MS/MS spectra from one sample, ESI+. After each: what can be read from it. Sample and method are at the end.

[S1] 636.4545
strong (>30%): 184.071 [C5H15NO4P+]
medium (5-30%): 106.076 158.963 185.079 [C9H13O4+] 209.151 219.036 226.950 235.135 245.145 261.040 261.185 [C17H25O2+] 287.862 298.342 321.168 [C18H25O5+] 331.210 357.240 [C16H38O6P+] 358.257 [C19H36NO5+] 408.167 431.290 [C23H44O5P+] 435.757 459.247 459.801 557.818 566.794 571.822 572.860 589.194 591.191
Tentatively the lipid PC 25:0 (C33H66NO8P, [M+H]+). (p = 0.57). Observed at 7.4 min.

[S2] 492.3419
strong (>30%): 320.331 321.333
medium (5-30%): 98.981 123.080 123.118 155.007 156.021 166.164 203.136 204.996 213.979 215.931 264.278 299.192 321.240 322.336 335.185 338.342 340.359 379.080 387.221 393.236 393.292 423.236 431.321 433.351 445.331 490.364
Ion formula probably C25H51NO6P+. This scan alone may not settle the call. Observed at 7.0 min.

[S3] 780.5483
strong (>30%): 184.074
medium (5-30%): 158.966 185.074 200.952 216.924 221.111 226.951 243.940 263.121 311.916 323.186 [C18H27O5+] 340.899 369.003 384.859 393.294 436.874 439.874 445.183 447.916 456.864 510.297 [C27H45NO6P+] 514.902 515.037 565.821 711.431 721.477 [C41H70O8P+ (loss of C3H9N)] 730.475 780.556 [precursor]
C44H79NO8P+; most likely C44H78NO8P as [M+H]+. No structure assigned. (p = 0.74). Observed at 10.7 min.

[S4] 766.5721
strong (>30%): 184.074
medium (5-30%): 167.058 185.067 186.070 200.955 226.954 241.155 [C10H26O4P+] 276.130 351.189 362.923 368.894 369.062 393.297 [C24H41O4+] 394.308 417.224 422.198 424.860 428.885 430.915 462.876 478.810 705.485 729.802 764.569 766.563
weak (<5%): 294.936 466.544 676.879
Ion formula probably C44H81NO7P+. (p = 0.81). Observed at 9.9 min.

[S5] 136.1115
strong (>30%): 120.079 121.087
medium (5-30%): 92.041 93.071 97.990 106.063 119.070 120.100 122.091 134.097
Composition C9H14N+; not identified further. Much of the strong signal is not assigned to this ion. Observed at 5.2 min.

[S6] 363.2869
strong (>30%): 179.142 [C12H19O+]
medium (5-30%): 123.079 [C8H11O+] 149.093 180.145 331.257
weak (<5%): 91.054 104.965 107.084 [C8H11+] 109.063 109.102 111.079 111.115 117.064 133.098 135.080 [C9H11O+] 138.100 139.114 145.102 147.116 149.021 151.148 165.124 181.151 192.150 233.192 289.248 307.226 324.239
C23H39O3+; most likely C23H38O3 as [M+H]+. No structure assigned. (p = 0.71). Observed at 9.0 min.
Possible structures for C23H38O3 [M+H]+ (probability): 0.39 methyl 11-(3,4-dimethyl-5-pentylfuran-2-yl)undec-10-enoate, CCCCCc1oc(C=CCCCCCCCCC(=O)OC)c(C)c1C; 0.61 other

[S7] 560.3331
strong (>30%): 184.072 [C5H15NO4P+]
medium (5-30%): 99.055 104.104 115.051 129.098 183.058 185.069 185.158 214.979 256.915 258.103 309.167 [C17H25O5+] 319.348 356.883 368.454 381.253 [C22H38O3P+] 391.214 405.902 406.873 417.243 [C21H38O6P+] 431.476 437.142 439.221 452.237 [C20H39NO8P+] 475.826 535.227 540.302 543.217
Ion formula probably C28H51NO8P+. (p = 0.51). Observed at 5.2 min.

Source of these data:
Organism or sample type: Acropora yongei
MS platform: maXis
Material: coral tissue extract
Extract: 70% methanol
Method: C18 UPLC, positive ESI, maXis Q-TOF
Study: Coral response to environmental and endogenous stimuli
